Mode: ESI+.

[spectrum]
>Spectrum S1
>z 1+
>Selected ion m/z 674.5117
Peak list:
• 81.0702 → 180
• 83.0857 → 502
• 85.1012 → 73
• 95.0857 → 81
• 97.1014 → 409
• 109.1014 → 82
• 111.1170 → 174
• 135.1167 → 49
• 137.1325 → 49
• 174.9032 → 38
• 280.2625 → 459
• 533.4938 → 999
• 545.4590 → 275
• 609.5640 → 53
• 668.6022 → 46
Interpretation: Likely formula C37H72NO7P ([M+H]+, ion C37H73NO7P+). Class: Glycerophospholipids. This scan alone may not settle the call. Observed at 5.4 min.
Peak formulas, by exact mass: 81.0702 = C6H9+; 83.0857 = C6H11+; 85.1012 = C6H13+; 95.0857 = C7H11+; 97.1014 = C7H13+; 109.1014 = C8H13+; 111.1170 = C8H15+; 135.1167 = C10H15+; 137.1325 = C10H17+; 280.2625 = C18H34NO+; 533.4938 = C35H65O3+ loss of C2H8NO4P; 545.4590 = C35H61O4+ loss of C2H12NO3P

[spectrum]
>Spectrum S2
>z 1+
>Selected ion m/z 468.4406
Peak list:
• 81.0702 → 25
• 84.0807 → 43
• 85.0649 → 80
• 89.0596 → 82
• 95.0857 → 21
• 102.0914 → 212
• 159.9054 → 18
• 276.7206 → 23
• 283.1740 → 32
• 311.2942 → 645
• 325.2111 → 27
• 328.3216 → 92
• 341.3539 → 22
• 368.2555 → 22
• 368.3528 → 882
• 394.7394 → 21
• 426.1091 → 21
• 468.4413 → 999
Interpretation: [M+H]+ of C29H57NO3; a weak lead is CCCCCCCCCCCCCCCCCC(=O)OCCN1C(C)(C)CC(O)CC1(C)C or something close to it. Class: Fatty Acyls. Observed at 5.3 min.
Peak formulas, by exact mass: 84.0807 = C5H10N+; 85.0649 = C5H9O+; 102.0914 = C5H12NO+; 311.2942 = C20H39O2+ loss of C9H19NO; 328.3216 = C20H42NO2+ loss of C9H16O; 368.3528 = C23H46NO2+ loss of C6H12O; 468.4413 = C29H58NO3+ precursor
Structure candidates for C29H57NO3 [M+H]+, most likely first: 0.70 CCCCCCCCCCCCCCCCCC(=O)OCCN1C(C)(C)CC(O)CC1(C)C; 0.30 none of these

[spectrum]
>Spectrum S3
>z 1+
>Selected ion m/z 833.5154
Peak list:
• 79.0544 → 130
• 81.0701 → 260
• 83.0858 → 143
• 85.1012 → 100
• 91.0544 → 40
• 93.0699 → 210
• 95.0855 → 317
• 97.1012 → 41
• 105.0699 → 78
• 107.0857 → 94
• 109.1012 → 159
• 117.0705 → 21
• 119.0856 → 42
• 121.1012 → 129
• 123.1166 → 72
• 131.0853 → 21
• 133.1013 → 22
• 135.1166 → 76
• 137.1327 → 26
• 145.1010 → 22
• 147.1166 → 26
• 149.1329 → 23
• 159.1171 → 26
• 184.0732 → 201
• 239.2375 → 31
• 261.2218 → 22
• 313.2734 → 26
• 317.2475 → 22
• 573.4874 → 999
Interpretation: A weak lead: PI 34:3, C43H77O13P, [M+H]+. Observed at 5.3 min.
Peak formulas, by exact mass: 79.0544 = C6H7+; 81.0701 = C6H9+; 83.0858 = C6H11+; 85.1012 = C6H13+; 91.0544 = C7H7+; 93.0699 = C7H9+; 95.0855 = C7H11+; 97.1012 = C7H13+; 105.0699 = C8H9+; 107.0857 = C8H11+; 109.1012 = C8H13+; 119.0856 = C9H11+; 121.1012 = C9H13+; 123.1166 = C9H15+; 135.1166 = C10H15+; 184.0732 = C9H12O4+•; 573.4874 = C37H65O4+

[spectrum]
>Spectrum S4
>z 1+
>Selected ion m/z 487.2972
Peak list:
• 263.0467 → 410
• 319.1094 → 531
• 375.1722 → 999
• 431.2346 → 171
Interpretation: [M+H]+ of C29H43O4P; best candidate, uncertain: CC(C)(C)c1cc2c(c(C(C)(C)C)c1)OP(=O)(O)Oc1c(cc(C(C)(C)C)cc1C(C)(C)C)C2. Class: Organic phosphoric acids and derivatives. Observed at 5.6 min.
Peak formulas, by exact mass: 263.0467 = C13H12O4P+; 319.1094 = C17H20O4P+ loss of C12H24; 375.1722 = C21H28O4P+ loss of C8H16; 431.2346 = C25H36O4P+ loss of C4H8
Structure candidates for C29H43O4P [M+H]+, most likely first: 0.54 CC(C)(C)c1cc2c(c(C(C)(C)C)c1)OP(=O)(O)Oc1c(cc(C(C)(C)C)cc1C(C)(C)C)C2; 0.04 CC(C)(C)c1ccc2c(C(C)(C)C)c1Cc1c(C(C)(C)C)ccc(c1C(C)(C)C)OP(=O)(O)O2; 0.04 COP1(=O)Oc2c(cc(C(C)(C)C)cc2C(C)(C)C)-c2cc(C(C)(C)C)cc(C(C)(C)C)c2O1; 0.04 CC(C)(C)c1cc2c(c(C(C)(C)C)c1)Cc1c(cc(C(C)(C)C)cc1C(C)(C)C)OP(=O)(O)O2; 0.34 none of these

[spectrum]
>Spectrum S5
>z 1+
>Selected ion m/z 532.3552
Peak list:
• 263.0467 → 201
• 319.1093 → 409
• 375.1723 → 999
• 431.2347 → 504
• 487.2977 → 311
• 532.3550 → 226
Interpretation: Tentative composition C31H48NO6+. The selected precursor is its M+2 isotope peak. Observed at 5.5 min.

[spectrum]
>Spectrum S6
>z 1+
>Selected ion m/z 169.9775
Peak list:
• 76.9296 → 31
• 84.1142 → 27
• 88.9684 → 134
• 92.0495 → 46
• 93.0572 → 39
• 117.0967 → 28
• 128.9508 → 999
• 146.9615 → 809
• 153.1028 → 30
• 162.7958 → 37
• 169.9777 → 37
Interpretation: Reads as inorganic or metal-containing ion. Observed at 5.1 min.

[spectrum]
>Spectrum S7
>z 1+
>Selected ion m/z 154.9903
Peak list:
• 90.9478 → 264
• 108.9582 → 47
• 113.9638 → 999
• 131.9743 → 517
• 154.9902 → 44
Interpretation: Reads as inorganic or metal-containing ion. Observed at 5.1 min.

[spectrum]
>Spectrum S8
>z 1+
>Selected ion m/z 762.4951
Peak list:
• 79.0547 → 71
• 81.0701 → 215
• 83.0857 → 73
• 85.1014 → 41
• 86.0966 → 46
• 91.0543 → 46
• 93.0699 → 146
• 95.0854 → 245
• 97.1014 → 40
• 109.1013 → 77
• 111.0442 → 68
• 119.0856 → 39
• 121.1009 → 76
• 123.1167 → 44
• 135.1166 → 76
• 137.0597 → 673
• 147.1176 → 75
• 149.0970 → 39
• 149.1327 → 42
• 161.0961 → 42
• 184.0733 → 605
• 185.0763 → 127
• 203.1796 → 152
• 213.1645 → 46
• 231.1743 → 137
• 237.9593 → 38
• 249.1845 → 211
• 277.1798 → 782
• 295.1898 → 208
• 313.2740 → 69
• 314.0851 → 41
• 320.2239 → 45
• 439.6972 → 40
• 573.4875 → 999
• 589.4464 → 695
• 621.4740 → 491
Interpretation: Losses from the precursor: C2H8NO4P to 621.4740. Fragments with one fitting formula: 147.1176 C11H15+, 135.1166 C10H15+, 121.1009 C9H13+, 111.0442 C6H7O2+, 109.1013 C8H13+, 95.0854 C7H11+, 93.0699 C7H9+, 83.0857 C6H11+, 81.0701 C6H9+, 79.0547 C6H7+. Formula: undetermined. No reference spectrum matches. Observed at 5.2 min.

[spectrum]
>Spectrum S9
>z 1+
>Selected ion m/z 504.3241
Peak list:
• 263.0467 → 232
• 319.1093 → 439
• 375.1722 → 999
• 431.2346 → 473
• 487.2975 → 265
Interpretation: [M+NH4]+ of C29H43O4P; best candidate, uncertain: CC(C)(C)c1cc2c(c(C(C)(C)C)c1)OP(=O)(O)Oc1c(cc(C(C)(C)C)cc1C(C)(C)C)C2. Observed at 5.5 min.
Peak formulas, by exact mass: 263.0467 = C13H12O4P+; 319.1093 = C17H20O4P+ loss of C12H27N; 375.1722 = C21H28O4P+ loss of C8H19N; 431.2346 = C25H36O4P+ loss of C4H11N; 487.2975 = C29H44O4P+ loss of NH3
Structure candidates for C29H43O4P [M+NH4]+, most likely first: 0.63 CC(C)(C)c1cc2c(c(C(C)(C)C)c1)OP(=O)(O)Oc1c(cc(C(C)(C)C)cc1C(C)(C)C)C2; 0.37 none of these

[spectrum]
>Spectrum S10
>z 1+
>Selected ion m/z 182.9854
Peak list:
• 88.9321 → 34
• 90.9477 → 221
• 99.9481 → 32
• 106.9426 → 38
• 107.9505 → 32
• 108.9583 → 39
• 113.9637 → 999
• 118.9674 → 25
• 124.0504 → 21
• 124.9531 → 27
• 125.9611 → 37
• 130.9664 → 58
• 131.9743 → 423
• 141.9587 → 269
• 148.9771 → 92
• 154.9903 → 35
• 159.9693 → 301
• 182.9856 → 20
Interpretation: Likely iron adduct ion: FeC5H7N2O2+. Observed at 5.0 min.

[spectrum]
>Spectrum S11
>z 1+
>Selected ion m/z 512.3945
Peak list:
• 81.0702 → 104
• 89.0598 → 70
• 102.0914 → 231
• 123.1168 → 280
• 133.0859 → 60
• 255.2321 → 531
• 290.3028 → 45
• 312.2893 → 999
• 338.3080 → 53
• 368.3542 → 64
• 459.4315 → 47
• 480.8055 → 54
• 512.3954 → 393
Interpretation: Likely formula C29H53NO6 ([M+H]+, ion C29H54NO6+). Observed at 5.3 min.
Peak formulas, by exact mass: 81.0702 = C6H9+; 102.0914 = C5H12NO+; 123.1168 = C9H15+; 255.2321 = C16H31O2+; 312.2893 = C19H38NO2+; 368.3542 = C23H46NO2+ loss of C6H8O4; 512.3954 = C29H54NO6+ precursor
Structure candidates for C29H53NO6 [M+H]+, most likely first: 0.17 CCCCCCCCCCCCCC(=O)OCCN1C(C)(C)CC(OC(=O)CCC(=O)O)CC1(C)C (in silico); 0.83 none of these

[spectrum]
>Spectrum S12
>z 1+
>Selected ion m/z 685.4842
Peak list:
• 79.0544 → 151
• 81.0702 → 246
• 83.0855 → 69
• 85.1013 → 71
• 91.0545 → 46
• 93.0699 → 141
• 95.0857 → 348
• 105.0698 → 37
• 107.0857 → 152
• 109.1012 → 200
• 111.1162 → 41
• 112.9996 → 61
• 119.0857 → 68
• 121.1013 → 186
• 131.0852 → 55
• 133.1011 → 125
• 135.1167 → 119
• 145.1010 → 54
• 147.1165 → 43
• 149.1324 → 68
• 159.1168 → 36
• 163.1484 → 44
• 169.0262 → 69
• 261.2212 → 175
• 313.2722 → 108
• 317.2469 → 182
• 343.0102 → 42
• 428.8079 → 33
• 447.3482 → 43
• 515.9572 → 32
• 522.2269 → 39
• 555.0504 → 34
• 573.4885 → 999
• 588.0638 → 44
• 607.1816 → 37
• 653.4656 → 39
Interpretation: [M+H]+ of C38H69O8P; a weak lead is CCC=CCC=CCC=CCCCCCCCC(=O)OC(COC(=O)CCCCCCCCCCCCCCC)COP(=O)(O)OC or something close to it. Class: Glycerophospholipids. Observed at 5.6 min.
Peak formulas, by exact mass: 79.0544 = C6H7+; 81.0702 = C6H9+; 83.0855 = C6H11+; 85.1013 = C6H13+; 91.0545 = C7H7+; 93.0699 = C7H9+; 95.0857 = C7H11+; 107.0857 = C8H11+; 109.1012 = C8H13+; 111.1162 = C8H15+; 112.9996 = CH6O4P+; 119.0857 = C9H11+; 121.1013 = C9H13+; 131.0852 = C10H11+; 133.1011 = C10H13+; 135.1167 = C10H15+; 145.1010 = C11H13+; 147.1165 = C11H15+; 149.1324 = C11H17+; 163.1484 = C12H19+; 169.0262 = C4H10O5P+; 261.2212 = C18H29O+; 317.2469 = C21H33O2+; 447.3482 = C28H47O4+; 573.4885 = C37H65O4+ loss of CH5O4P
Structure candidates for C38H69O8P [M+H]+, most likely first: 0.55 CCC=CCC=CCC=CCCCCCCCC(=O)OC(COC(=O)CCCCCCCCCCCCCCC)COP(=O)(O)OC; 0.05 CCC=CCC=CCC=CCCCCCCCC(=O)OCC(COP(=O)(O)OC)OC(=O)CCCCCCCCCCCCCCC (in silico); 0.40 none of these

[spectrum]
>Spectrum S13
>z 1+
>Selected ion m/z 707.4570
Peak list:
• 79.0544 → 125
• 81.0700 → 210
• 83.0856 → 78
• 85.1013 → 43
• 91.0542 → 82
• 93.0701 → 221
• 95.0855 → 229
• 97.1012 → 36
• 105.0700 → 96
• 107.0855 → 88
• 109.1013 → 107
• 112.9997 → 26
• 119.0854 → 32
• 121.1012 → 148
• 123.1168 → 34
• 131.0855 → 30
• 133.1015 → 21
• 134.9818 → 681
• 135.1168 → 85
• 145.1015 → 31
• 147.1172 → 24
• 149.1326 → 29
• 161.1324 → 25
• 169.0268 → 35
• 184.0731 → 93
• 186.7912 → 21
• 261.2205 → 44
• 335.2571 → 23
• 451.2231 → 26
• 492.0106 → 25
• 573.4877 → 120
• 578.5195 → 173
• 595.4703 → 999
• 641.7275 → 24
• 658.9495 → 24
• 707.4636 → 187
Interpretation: Fragments with one fitting formula: 135.1168 C10H15+, 121.1012 C9H13+, 109.1013 C8H13+, 107.0855 C8H11+, 105.0700 C8H9+, 95.0855 C7H11+, 93.0701 C7H9+, 91.0542 C7H7+, 83.0856 C6H11+, 81.0700 C6H9+, 79.0544 C6H7+. Formula: undetermined. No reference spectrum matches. Observed at 5.5 min.

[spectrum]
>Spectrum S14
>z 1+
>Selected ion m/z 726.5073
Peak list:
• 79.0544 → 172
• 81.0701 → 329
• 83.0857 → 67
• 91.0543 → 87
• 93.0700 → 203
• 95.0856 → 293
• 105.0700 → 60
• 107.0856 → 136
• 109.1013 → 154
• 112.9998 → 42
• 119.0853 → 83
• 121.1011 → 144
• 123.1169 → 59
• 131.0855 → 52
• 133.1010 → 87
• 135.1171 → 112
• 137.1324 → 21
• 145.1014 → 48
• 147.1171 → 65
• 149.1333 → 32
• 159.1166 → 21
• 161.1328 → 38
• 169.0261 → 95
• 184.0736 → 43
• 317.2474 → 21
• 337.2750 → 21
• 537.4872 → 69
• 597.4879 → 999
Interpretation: [M+NH4]+ of C40H69O8P; a weak lead is CCC=CCC=CCC=CCCCCCCCC(=O)OC(COC(=O)CCCCCCCC=CCC=CCCCCC)COP(=O)(O)OC or something close to it. Class: Glycerophospholipids. Observed at 5.3 min.
Peak formulas, by exact mass: 79.0544 = C6H7+; 81.0701 = C6H9+; 83.0857 = C6H11+; 91.0543 = C7H7+; 93.0700 = C7H9+; 95.0856 = C7H11+; 105.0700 = C8H9+; 107.0856 = C8H11+; 109.1013 = C8H13+; 112.9998 = CH6O4P+; 119.0853 = C9H11+; 121.1011 = C9H13+; 123.1169 = C9H15+; 131.0855 = C10H11+; 133.1010 = C10H13+; 135.1171 = C10H15+; 145.1014 = C11H13+; 147.1171 = C11H15+; 169.0261 = C4H10O5P+; 184.0736 = C5H15NO4P+; 537.4872 = C34H65O4+ loss of C6H8NO4P
Structure candidates for C40H69O8P [M+NH4]+, most likely first: 0.66 CCC=CCC=CCC=CCCCCCCCC(=O)OC(COC(=O)CCCCCCCC=CCC=CCCCCC)COP(=O)(O)OC; 0.04 CCC=CCC=CCC=CCCCCCCCCCC(=O)OC(COC(=O)CCCCCCCC=CCC=CCCC)COP(=O)(O)OC; 0.30 none of these

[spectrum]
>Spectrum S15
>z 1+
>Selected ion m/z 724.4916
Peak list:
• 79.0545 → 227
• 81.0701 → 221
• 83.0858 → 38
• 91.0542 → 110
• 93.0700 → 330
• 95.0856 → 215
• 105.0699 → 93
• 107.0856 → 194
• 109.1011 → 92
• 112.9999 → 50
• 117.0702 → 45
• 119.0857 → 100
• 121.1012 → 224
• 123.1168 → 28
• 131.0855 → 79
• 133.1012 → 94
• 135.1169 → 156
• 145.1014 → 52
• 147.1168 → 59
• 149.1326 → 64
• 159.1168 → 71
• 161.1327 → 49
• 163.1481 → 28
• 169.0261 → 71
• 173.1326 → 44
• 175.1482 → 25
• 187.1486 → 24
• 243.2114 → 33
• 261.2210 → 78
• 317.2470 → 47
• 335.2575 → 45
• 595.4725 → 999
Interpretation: Tentative composition C38H72NNaO8P+. Another ion of the same compound would help confirm this. Observed at 5.6 min.
Peak formulas, by exact mass: 79.0545 = C6H7+; 81.0701 = C6H9+; 91.0542 = C7H7+; 93.0700 = C7H9+; 95.0856 = C7H11+; 105.0699 = C8H9+; 107.0856 = C8H11+; 109.1011 = C8H13+; 117.0702 = C9H9+; 119.0857 = C9H11+; 121.1012 = C9H13+; 131.0855 = C10H11+; 133.1012 = C10H13+; 135.1169 = C10H15+; 145.1014 = C11H13+; 147.1168 = C11H15+; 149.1326 = C11H17+; 159.1168 = C12H15+; 161.1327 = C12H17+; 173.1326 = C13H17+; 261.2210 = C18H29O+; 317.2470 = C21H33O2+

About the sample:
Organism or sample type: Cucumis melo
Acquired on: Q Exactive
Study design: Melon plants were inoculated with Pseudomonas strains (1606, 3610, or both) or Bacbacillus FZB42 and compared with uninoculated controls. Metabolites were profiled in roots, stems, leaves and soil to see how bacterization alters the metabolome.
Treatment: Pseudomonas 1606 and 3610 together
Material: root
Dataset: bacterized plants
